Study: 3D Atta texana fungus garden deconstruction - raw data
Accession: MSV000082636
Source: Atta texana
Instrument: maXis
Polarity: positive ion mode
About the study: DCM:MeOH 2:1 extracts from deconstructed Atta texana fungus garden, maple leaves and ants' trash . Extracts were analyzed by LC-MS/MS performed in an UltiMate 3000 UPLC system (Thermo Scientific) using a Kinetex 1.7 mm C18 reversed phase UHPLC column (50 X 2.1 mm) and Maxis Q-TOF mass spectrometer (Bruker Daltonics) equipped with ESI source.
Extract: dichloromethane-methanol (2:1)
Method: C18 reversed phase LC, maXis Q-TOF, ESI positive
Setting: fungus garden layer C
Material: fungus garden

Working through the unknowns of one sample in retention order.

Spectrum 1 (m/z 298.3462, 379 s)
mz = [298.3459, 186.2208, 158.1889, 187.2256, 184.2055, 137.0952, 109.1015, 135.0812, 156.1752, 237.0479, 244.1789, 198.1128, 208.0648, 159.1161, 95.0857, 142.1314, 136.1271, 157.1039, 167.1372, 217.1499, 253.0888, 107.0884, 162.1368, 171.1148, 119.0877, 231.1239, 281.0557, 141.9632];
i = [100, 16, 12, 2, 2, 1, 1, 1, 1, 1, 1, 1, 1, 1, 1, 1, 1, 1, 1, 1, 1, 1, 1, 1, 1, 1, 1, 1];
ion = ["C20H44N+ precursor", "C12H28N+ (loss of C8H16)", "", "", "C12H26N+ (loss of C8H18)", "", "", "", "C10H22N+ (loss of C10H22)", "", "", "", "", "", "", "", "", "", "", "", "", "", "", "", "", "", "", ""]
Composition C20H44N+; not identified further. A better scan would help confirm this.

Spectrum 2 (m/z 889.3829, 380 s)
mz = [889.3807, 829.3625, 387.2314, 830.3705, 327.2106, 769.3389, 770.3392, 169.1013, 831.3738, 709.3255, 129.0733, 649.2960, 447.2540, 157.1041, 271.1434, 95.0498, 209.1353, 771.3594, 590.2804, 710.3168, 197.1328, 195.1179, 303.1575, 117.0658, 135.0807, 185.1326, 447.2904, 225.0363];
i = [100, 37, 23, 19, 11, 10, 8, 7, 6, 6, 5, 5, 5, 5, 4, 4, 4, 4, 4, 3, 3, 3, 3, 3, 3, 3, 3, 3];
ion = ["C43H62NaO18+ precursor", "", "C27H31O2+", "", "C25H27+", "", "", "C13H13+", "", "", "", "C35H46NaO10+", "", "", "", "C6H7O+", "", "", "", "", "C15H17+", "", "", "", "C9H11O+", "C14H17+", "", "C8H10NaO6+"]
Ion formula probably C43H62NaO18+.

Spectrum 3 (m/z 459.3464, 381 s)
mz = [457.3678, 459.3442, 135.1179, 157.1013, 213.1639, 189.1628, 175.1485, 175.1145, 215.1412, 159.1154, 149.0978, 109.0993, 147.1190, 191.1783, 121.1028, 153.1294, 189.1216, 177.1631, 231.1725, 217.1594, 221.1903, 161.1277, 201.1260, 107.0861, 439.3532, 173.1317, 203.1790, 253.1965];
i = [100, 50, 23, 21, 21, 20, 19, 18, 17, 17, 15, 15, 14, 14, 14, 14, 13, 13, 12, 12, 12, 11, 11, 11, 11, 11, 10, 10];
Composition C29H47O4+; not identified further. A better scan would help confirm this.

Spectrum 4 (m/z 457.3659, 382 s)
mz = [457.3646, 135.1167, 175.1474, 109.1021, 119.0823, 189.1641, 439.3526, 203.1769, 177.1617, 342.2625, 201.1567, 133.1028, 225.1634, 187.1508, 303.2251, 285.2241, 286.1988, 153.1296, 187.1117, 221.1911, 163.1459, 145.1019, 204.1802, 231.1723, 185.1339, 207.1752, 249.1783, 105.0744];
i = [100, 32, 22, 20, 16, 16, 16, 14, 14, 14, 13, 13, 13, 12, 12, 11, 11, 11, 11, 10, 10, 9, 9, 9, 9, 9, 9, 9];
Composition C30H49O3+; not identified further.

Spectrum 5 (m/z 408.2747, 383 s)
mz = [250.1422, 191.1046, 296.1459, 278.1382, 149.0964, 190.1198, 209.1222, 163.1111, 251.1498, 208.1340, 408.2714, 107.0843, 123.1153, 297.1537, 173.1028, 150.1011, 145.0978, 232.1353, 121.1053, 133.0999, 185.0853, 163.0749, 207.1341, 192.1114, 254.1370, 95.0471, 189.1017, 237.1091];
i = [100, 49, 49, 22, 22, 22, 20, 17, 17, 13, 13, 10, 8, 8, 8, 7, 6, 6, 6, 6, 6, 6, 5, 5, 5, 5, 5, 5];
C23H38NO5+; most likely C23H37NO5 as [M+H]+. No structure assigned.

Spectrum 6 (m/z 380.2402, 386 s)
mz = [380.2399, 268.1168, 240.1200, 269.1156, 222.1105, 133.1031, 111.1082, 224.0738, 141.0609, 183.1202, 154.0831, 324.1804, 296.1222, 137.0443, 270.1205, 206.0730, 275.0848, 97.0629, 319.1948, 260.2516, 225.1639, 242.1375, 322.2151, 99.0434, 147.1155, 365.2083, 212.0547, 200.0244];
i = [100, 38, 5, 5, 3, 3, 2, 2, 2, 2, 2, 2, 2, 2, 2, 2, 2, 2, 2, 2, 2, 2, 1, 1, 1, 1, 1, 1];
Ion formula probably C19H35NNaO5+.

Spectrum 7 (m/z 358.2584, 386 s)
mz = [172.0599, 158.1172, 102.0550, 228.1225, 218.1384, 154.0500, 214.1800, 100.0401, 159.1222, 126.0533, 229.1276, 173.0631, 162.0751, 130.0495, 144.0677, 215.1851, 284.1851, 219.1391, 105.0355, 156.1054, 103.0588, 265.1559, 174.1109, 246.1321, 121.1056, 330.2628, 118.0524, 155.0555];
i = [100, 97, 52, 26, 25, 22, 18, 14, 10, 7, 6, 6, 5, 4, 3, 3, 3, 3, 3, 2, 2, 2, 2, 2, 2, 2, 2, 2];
ion = ["C7H10NO4+ (loss of C12H26O)", "C8H16NO2+", "C4H8NO2+", "C11H18NO4+ (loss of C8H18O)", "C10H20NO4+ (loss of C9H16O)", "C7H8NO3+", "C12H24NO2+ (loss of C7H12O3)", "C4H6NO2+", "", "", "", "", "C6H12NO4+ (loss of C13H24O)", "", "", "", "", "", "", "", "", "", "", "", "", "", "", ""]
C19H36NO5+; most likely C19H35NO5 as [M+H]+. No structure assigned.

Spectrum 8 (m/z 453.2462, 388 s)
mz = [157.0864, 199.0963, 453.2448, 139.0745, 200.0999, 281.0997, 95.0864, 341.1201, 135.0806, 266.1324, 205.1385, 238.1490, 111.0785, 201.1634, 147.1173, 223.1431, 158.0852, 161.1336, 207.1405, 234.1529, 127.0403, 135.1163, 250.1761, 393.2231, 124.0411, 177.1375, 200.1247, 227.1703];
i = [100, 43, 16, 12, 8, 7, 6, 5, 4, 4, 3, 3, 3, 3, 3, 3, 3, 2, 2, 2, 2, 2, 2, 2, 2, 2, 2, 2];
ion = ["C8H13O3+", "C10H15O4+", "C22H38NaO8+ precursor", "C8H11O2+", "", "C12H18NaO6+ (loss of C10H20O2)", "C7H11+", "C14H22NaO8+ (loss of C8H16)", "C9H11O+", "", "", "", "", "", "", "", "", "", "", "", "", "", "", "", "", "", "", ""]
C22H38NaO8+; most likely C22H38O8 as [M+Na]+. No structure assigned.

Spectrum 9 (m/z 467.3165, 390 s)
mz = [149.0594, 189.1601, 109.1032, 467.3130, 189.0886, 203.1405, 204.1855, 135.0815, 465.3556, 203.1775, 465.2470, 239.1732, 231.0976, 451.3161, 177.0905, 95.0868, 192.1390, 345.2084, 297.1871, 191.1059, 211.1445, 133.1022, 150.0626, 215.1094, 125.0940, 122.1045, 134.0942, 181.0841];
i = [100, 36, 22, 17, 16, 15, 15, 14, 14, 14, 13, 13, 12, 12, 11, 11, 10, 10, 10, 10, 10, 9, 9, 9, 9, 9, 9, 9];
Ion formula probably C30H43O4+. A better scan would help confirm this.

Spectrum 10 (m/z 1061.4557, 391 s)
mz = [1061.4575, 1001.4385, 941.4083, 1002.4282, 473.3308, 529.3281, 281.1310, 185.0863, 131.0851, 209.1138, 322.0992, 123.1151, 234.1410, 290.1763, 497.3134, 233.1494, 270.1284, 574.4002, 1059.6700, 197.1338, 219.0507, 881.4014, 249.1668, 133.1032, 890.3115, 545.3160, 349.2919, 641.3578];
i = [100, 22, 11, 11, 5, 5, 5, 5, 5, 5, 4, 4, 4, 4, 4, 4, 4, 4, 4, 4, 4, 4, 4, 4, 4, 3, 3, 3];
Precursor loses C2H4O2 to 1001.4385. By mass alone: 131.0851 C10H11+.

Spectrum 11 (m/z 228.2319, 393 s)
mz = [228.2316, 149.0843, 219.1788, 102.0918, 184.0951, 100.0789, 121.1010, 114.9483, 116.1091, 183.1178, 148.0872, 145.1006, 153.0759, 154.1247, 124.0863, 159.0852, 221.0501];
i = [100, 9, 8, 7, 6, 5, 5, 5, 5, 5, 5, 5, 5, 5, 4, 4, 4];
Ion formula probably C14H30NO+. A better scan would help confirm this.

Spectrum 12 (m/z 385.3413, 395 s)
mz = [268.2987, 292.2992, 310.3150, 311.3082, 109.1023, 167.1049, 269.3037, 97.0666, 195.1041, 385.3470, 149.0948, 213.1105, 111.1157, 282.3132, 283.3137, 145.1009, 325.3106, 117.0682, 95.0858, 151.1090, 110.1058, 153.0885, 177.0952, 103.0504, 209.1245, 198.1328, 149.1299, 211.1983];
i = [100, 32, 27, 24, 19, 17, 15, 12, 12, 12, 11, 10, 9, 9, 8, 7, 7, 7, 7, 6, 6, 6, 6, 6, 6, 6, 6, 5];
Ion formula probably C22H45N2O3+. A better scan would help confirm this.

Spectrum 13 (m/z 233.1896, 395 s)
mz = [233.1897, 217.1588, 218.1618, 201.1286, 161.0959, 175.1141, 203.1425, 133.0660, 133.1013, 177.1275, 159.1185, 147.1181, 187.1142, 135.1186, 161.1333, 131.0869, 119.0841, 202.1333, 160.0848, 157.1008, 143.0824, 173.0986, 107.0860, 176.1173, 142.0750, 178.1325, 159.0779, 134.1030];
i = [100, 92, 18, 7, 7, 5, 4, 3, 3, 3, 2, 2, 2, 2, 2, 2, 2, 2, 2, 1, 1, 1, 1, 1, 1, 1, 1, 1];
ion = ["C16H25O+ precursor", "C15H21O+ (loss of CH4)", "", "", "C11H13O+ (loss of C5H12)", "", "C14H19O+ (loss of C2H6)", "", "", "", "", "", "", "", "", "", "", "", "", "", "", "", "", "", "", "", "", ""]
C16H25O+; most likely C16H24O as [M+H]+. No structure assigned. A better scan would help confirm this.

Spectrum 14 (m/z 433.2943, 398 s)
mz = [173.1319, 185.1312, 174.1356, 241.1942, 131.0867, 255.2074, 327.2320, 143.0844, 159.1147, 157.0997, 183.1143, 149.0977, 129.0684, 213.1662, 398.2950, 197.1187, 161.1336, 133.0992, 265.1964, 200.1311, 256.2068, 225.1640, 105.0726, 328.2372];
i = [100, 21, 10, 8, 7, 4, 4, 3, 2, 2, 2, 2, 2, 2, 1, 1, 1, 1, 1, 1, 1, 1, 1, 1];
ion = ["C13H17+", "", "", "C18H25+ (loss of C8H16O5)", "", "", "", "", "", "", "", "", "", "", "", "", "", "", "", "", "", "", "", ""]
Ion formula probably C26H41O5+. A better scan would help confirm this.
Possible structures for C26H40O5 [M+H]+ (probability): 0.10 CC(C)c1ccc2c(c1)CCC1C(C)(C(=O)OCCOCCOCCO)CCCC21C; 0.07 Simvastatin 4'-Methyl Ether, CCC(C)(C)C(=O)OC1CC(C)C=C2C=CC(C)C(CCC3CC(OC)CC(=O)O3)C21; 0.05 CCC(C)(C)C(=O)OC1CC(C)C=C2C=CC(C)C(CCC3CC(O)C(C)C(=O)O3)C21; 0.78 something else

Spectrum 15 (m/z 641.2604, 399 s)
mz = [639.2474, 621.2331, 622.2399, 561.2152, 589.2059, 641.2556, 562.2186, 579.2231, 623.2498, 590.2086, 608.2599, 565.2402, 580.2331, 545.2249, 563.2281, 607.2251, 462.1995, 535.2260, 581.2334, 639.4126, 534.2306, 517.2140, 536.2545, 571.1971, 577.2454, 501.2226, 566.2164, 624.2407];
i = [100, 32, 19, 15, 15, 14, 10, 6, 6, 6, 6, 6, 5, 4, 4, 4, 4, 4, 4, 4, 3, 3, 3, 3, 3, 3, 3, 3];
Ion formula probably C35H37N4O8+.

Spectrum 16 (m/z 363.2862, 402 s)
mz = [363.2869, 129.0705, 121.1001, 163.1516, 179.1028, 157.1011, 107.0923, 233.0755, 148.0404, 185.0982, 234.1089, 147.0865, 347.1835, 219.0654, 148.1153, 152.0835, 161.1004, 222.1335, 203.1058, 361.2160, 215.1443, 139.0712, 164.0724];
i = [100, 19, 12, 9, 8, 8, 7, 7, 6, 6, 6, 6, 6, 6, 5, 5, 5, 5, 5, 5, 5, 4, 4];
By mass alone: 157.1011 C12H13+, 129.0705 C10H9+.

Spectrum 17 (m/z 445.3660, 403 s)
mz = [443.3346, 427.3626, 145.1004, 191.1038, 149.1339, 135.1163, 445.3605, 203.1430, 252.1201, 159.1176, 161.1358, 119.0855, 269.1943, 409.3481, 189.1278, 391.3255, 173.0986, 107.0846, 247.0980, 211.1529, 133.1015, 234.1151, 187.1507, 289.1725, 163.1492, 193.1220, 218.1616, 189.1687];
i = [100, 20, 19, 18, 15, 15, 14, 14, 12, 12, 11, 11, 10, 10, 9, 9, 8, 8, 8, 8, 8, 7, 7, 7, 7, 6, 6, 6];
Ion formula probably C29H49O3+. Some main peaks are unassigned, so the spectrum may be mixed.

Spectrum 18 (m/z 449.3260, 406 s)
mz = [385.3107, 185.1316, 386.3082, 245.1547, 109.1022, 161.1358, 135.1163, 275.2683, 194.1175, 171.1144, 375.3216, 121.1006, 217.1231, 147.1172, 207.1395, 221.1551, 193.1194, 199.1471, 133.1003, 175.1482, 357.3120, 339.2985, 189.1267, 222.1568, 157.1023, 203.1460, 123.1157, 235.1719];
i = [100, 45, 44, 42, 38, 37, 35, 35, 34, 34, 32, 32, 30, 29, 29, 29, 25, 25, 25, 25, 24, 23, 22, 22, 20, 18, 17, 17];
Ion formula probably C27H45O5+. A better scan would help confirm this.

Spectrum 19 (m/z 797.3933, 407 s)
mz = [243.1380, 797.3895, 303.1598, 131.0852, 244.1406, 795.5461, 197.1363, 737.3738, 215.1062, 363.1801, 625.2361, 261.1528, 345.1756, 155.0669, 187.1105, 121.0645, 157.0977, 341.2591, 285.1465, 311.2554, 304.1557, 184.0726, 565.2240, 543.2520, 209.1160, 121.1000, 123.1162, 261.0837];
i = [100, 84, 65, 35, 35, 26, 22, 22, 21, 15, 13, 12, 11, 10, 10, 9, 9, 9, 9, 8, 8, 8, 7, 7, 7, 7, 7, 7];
Precursor loses C2H4O2 to 737.3738. By mass alone: 131.0852 C10H11+, 123.1162 C9H15+.
